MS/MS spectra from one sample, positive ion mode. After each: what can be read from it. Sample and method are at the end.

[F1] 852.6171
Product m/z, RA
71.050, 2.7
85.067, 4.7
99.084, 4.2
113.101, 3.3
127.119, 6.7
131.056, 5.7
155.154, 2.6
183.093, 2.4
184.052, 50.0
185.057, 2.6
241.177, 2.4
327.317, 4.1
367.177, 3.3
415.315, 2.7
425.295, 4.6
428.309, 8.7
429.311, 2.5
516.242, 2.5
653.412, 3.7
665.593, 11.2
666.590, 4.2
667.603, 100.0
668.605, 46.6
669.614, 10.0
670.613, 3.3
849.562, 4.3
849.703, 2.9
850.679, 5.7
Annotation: Ion formula probably C48H87NO9P+. tR 8.6 min.
Annotated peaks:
  667.603 C45H79O3+ (C3H8NO6P lost)

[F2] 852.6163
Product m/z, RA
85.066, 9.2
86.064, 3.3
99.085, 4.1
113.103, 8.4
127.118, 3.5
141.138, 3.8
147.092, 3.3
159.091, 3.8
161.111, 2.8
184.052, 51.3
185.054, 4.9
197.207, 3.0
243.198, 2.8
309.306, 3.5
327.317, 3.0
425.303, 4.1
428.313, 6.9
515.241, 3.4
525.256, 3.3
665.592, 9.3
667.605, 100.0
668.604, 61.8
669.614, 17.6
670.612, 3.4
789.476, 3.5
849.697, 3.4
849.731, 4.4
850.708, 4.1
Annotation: Ion formula probably C48H87NO9P+. tR 8.6 min.
Annotated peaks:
  667.605 C45H79O3+ (C3H8NO6P lost)
  428.313 C20H47NO6P+
  425.303 C21H46O6P+
  85.066 C5H9O+

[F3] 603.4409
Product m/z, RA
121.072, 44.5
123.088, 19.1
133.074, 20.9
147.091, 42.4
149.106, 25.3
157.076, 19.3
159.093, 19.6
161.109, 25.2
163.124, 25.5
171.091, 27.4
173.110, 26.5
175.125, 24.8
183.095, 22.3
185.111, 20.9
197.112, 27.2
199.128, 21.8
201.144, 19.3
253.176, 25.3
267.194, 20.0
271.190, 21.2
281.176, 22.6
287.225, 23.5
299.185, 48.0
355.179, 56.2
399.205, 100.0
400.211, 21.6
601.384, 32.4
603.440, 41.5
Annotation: Low-mass fragments fit 171.091 C11H11N2+, 157.076 C10H9N2+. tR 8.6 min.

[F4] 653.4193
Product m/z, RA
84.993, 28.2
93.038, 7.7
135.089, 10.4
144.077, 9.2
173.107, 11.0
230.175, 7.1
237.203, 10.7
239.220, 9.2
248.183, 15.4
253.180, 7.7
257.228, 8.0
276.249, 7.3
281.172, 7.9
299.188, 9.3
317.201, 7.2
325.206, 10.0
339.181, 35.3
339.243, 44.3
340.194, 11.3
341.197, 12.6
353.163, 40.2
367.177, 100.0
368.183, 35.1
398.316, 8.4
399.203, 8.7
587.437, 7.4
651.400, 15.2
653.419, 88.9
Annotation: Low-mass fragments fit 173.107 C11H13N2+, 144.077 C5H10N3O2+. tR 8.6 min.

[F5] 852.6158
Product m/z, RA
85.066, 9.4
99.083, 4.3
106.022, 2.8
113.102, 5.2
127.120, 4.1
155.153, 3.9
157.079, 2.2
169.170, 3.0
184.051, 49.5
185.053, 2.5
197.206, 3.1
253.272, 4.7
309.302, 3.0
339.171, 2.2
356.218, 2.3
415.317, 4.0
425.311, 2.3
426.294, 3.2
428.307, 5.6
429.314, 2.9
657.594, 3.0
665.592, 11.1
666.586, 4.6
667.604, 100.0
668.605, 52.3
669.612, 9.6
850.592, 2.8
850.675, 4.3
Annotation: Ion formula probably C48H87NO9P+. tR 8.6 min.

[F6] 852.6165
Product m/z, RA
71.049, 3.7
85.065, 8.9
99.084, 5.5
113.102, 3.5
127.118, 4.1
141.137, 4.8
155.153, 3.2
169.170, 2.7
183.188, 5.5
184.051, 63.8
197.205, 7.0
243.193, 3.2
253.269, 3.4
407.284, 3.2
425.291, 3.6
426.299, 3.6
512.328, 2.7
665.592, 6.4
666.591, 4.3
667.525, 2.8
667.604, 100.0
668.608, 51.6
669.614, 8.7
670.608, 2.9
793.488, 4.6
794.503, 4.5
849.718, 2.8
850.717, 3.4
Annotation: Ion formula probably C48H87NO9P+. tR 8.7 min.
Annotated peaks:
  668.608 C45H80O3+•
  667.604 C45H79O3+ (C3H8NO6P lost)
  85.065 C5H9O+

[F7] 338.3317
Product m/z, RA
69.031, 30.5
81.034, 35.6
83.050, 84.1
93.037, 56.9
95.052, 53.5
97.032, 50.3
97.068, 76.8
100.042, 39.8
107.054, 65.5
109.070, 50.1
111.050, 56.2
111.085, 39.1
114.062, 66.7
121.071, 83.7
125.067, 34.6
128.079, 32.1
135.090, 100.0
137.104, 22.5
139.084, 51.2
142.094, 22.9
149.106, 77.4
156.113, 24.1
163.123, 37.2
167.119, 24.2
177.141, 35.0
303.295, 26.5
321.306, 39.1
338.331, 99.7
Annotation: Precursor loses H2O + NH3 to 303.295. Low-mass fragments fit 83.050 C5H7O+, 81.034 C5H5O+. tR 8.7 min.

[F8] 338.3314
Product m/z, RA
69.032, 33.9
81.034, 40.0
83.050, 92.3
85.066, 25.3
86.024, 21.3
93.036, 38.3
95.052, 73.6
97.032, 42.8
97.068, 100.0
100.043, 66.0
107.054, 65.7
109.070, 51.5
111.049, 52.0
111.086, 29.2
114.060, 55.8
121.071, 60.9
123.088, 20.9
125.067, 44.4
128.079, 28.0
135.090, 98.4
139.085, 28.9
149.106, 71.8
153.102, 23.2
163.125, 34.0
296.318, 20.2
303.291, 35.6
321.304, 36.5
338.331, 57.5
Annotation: Precursor loses NH3 to 321.304. tR 8.7 min.

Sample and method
Source: Sarcophyton glaucum
Mass spectrometer: maXis
Strain: S. glaucum clade F
Setting: Wonder Channel
Method: C18 reverse phase, ESI positive, maXis
Material: soft coral crude extract
Extract: dichloromethane-methanol (1:1)
Latitude and longitude as deposited: 7.18 N, 134.36 E
Data set: Sarcophyton coral samples from Palau
